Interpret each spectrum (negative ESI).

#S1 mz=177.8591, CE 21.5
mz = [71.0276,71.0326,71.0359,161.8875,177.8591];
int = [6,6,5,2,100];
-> Likely inorganic or metal-containing ion. A better scan would help confirm this. (p = 0.78). Retention 31.5 min.

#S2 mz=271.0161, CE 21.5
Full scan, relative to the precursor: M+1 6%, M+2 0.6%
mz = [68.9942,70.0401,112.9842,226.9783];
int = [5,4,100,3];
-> Likely inorganic or metal-containing ion. (p = 0.80). Retention 31.5 min.

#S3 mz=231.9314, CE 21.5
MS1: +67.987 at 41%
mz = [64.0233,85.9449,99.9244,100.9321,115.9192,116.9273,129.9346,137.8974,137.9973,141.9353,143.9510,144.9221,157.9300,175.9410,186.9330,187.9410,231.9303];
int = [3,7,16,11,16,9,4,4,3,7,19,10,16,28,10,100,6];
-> Likely inorganic or metal-containing ion. (p = 0.80). Retention 31.5 min.

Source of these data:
Sample origin: Solanum lycopersicum
Acquired on: Thermo Q Exactive Plus Orbitrap
Method: C30 reversed phase, negative mode
Material: roots
Treatment: control (no waterlogging)
Strain: Moneymaker
Extract: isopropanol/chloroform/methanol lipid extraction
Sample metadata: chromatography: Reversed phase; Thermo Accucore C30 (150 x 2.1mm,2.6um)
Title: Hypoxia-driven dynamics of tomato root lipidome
